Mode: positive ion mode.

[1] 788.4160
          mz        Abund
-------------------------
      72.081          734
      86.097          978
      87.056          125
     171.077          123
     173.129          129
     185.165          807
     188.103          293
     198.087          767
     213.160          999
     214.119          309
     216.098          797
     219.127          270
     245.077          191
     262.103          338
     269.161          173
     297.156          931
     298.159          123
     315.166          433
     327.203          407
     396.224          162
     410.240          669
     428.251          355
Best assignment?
By mass alone: 171.077 C7H11N2O3+, 87.056 C3H7N2O+, 86.097 C5H12N+, 72.081 C4H10N+. Often a marker: 86.097 (leucine or isoleucine immonium); isomers are possible. Retention time: 5.5 min.

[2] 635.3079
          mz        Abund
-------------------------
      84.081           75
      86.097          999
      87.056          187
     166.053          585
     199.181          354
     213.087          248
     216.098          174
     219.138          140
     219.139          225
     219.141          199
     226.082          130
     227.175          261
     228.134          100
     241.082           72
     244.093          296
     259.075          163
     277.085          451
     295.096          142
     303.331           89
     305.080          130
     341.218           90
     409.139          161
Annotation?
By mass alone: 87.056 C3H7N2O+, 86.097 C5H12N+, 84.081 C5H10N+. Often a marker: 86.097 (leucine or isoleucine immonium); isomers are possible. Retention time: 5.4 min.

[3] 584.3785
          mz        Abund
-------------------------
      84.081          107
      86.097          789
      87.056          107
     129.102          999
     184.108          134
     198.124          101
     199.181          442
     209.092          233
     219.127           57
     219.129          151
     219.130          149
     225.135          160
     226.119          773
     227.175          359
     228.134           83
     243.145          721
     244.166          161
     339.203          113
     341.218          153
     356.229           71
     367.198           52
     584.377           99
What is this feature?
By mass alone: 129.102 C6H13N2O+, 87.056 C3H7N2O+, 86.097 C5H12N+, 84.081 C5H10N+. Often a marker: 86.097 (leucine or isoleucine immonium); isomers are possible. Retention time: 5.3 min.

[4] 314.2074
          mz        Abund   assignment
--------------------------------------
      70.066           32
      72.081           54    C4H10N+
      86.097          999    C5H12N+
      87.100           43
     110.072           21
     116.035           52 C4H6NO3+ (C11H22N2O lost)
     185.096           21
     187.075           35
     187.112           97 C13H15O+ (C2H13N3O3 lost)
     199.181           22
     201.123          435 C9H17N2O3+ (C6H11NO lost)
     202.127           28
     218.901           49
     218.906           27
     218.907           24
     229.118          153 C10H17N2O4+ (C5H11N lost)
     314.207           31  precursor
Identity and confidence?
Ion C15H28N3O4+, likely [M+H]+ of C15H27N3O4; structure open. Likely class: Carboxylic acids and derivatives. (p = 0.88). Retention time: 5.1 min.

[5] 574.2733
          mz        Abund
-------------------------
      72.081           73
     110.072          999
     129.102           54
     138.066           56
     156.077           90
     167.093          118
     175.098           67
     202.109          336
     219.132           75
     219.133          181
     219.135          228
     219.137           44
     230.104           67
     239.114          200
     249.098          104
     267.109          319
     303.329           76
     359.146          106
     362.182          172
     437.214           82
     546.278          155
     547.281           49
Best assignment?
By mass alone: 156.077 C6H10N3O2+, 138.066 C6H8N3O+, 129.102 C6H13N2O+, 110.072 C5H8N3+, 72.081 C4H10N+. Often a marker: 110.072 (histidine immonium); isomers are possible. Retention time: 5.1 min.

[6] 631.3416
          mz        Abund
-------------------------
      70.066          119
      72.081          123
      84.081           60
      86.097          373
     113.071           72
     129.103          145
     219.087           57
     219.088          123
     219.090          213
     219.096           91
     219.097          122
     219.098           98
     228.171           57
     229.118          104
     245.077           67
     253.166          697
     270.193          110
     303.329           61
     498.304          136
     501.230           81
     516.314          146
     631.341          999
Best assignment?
By mass alone: 129.103 C6H13N2O+, 113.071 C5H9N2O+, 86.097 C5H12N+, 84.081 C5H10N+, 72.081 C4H10N+, 70.066 C4H8N+. Often a marker: 86.097 (leucine or isoleucine immonium), 70.066 (proline immonium); isomers are possible. Retention time: 5.5 min.

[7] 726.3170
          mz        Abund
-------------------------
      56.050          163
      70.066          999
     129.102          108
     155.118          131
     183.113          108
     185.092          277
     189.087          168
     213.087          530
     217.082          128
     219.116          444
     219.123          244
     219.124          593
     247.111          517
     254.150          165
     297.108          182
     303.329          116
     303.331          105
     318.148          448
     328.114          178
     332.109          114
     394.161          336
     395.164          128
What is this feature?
By mass alone: 129.102 C6H13N2O+, 70.066 C4H8N+, 56.050 C3H6N+. Often a marker: 70.066 (proline immonium); isomers are possible. Retention time: 5.3 min.

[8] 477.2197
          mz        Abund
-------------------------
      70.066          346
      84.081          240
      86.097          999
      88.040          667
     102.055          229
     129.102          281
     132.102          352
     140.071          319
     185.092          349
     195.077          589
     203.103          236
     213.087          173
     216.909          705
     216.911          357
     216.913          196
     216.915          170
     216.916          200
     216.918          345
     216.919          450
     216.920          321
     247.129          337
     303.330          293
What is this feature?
By mass alone: 140.071 C7H10NO2+, 132.102 C6H14NO2+, 129.102 C6H13N2O+, 102.055 C4H8NO2+, 88.040 C3H6NO2+, 86.097 C5H12N+, 84.081 C5H10N+, 70.066 C4H8N+. Often a marker: 86.097 (leucine or isoleucine immonium), 84.081 (lysine or pipecolate immonium), 70.066 (proline immonium); isomers are possible. Retention time: 5.4 min.

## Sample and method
Organism: Vipera
MS platform: Q Exactive HF
Study design: Top-down proteomics of venoms from twelve Turkish viper species. Each venom was analysed native and after reduction with TCEP to characterise venom proteoforms including disulfide-bonded ones.
Preparation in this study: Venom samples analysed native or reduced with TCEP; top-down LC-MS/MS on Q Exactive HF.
Treatment: native (not reduced)
Material: venom
Title: Top-down venomics of 12 turkish viper species
